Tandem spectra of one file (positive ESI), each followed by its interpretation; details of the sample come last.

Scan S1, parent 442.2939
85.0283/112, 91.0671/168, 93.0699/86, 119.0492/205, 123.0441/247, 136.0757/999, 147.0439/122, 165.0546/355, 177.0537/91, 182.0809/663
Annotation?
A weak lead: FA 18:3 amide of tyrosine, C27H39NO4, [M+H]+. (p = 0.69). tR 7.7 min.

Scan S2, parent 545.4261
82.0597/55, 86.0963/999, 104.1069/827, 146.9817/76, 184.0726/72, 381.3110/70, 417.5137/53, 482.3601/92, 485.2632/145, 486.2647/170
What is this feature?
Low-mass fragments fit 104.1069 C5H14NO+, 86.0963 C5H12N+. Commonly read as 104.1069 (choline), though other structures fit. tR 7.7 min.

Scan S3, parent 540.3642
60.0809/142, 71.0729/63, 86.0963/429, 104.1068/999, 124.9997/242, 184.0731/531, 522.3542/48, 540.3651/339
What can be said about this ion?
Likely formula C26H54NO8P ([M+H]+, ion C26H55NO8P+). Likely class: Glycerophospholipids. (p = 0.95). tR 7.7 min.

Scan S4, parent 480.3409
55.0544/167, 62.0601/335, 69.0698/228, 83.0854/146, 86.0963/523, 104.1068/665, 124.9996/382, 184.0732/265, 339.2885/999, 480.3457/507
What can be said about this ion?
Low-mass fragments fit 104.1068 C5H14NO+, 86.0963 C5H12N+, 62.0601 C2H8NO+. Commonly read as 104.1068 (choline), though other structures fit. tR 7.7 min.

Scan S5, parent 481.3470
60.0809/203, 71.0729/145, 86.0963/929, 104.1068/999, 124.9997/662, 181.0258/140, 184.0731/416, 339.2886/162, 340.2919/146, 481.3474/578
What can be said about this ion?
A weak lead: LPC O-16:1, C24H50NO6P, [M+H]+. The selected precursor is its M+1 isotope peak. (p = 0.54). tR 7.7 min.

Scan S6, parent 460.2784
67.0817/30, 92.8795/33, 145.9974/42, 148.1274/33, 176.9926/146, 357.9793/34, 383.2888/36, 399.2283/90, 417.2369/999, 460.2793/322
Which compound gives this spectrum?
A weak lead: LPE O-16:1, C21H44NO6P, [M+Na]+. (p = 0.53). tR 7.7 min.

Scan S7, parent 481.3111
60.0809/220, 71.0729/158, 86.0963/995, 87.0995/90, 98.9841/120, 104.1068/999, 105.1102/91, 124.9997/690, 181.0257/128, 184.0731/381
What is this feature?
A weak lead: LPC 15:1, C23H46NO7P, [M+H]+. The selected precursor is its M+1 isotope peak. (p = 0.53). tR 7.7 min.

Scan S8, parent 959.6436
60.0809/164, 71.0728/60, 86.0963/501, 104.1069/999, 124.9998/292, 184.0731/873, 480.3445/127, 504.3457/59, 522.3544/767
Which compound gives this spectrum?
Low-mass fragments fit 104.1069 C5H14NO+, 86.0963 C5H12N+, 60.0809 C3H10N+. Commonly read as 104.1069 (choline), though other structures fit. tR 7.7 min.

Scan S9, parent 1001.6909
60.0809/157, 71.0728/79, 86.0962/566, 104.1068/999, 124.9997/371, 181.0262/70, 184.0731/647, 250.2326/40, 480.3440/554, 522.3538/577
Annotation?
Low-mass fragments fit 104.1068 C5H14NO+, 86.0962 C5H12N+, 60.0809 C3H10N+. Commonly read as 104.1068 (choline), though other structures fit. tR 7.7 min.

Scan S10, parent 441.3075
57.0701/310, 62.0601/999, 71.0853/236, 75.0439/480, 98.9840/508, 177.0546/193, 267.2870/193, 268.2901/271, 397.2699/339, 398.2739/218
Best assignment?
Low-mass fragments fit 75.0439 C3H7O2+, 62.0601 C2H8NO+, 57.0701 C4H9+. Ranked ion formulas (unconfirmed): C20H46N2O6P+, score 0.18. tR 7.8 min.

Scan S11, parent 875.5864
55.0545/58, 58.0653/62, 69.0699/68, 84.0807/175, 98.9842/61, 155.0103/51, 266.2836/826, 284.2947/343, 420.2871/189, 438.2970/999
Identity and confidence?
Best ion formula, uncertain: C42H89N2O12P2+. (p = 0.58). tR 7.8 min.

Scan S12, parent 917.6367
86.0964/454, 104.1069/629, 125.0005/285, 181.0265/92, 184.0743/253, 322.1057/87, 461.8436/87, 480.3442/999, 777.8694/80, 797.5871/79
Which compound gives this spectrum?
Low-mass fragments fit 104.1069 C5H14NO+, 86.0964 C5H12N+. Commonly read as 104.1069 (choline), though other structures fit. tR 7.8 min.

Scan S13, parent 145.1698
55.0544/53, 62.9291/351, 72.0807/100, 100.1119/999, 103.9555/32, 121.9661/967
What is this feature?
Precursor loses C2H7N to 100.1119. Likely formula C8H20N2 ([M+H]+, ion C8H21N2+). Much of the strong signal is not assigned to this ion. tR 7.8 min.

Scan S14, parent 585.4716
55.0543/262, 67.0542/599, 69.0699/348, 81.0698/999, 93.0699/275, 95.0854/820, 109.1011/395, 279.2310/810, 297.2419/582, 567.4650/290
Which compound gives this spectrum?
Best ion formula, uncertain: C34H65O7+. tR 7.8 min.

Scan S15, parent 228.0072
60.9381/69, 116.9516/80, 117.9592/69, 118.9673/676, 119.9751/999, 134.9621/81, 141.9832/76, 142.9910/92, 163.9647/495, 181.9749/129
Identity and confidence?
Likely inorganic or metal-containing ion. (p = 0.80). tR 7.8 min.

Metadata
Source: Mus musculus
MS platform: Q Exactive
Study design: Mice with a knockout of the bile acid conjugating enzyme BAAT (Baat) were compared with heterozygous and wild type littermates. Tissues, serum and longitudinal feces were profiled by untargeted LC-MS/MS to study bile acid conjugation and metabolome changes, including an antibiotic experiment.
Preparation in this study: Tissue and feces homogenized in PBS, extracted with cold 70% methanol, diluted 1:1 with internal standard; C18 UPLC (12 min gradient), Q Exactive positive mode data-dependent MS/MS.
Material: cecum
Extract: 70% methanol
Project: BAAT knockout mouse metabolome
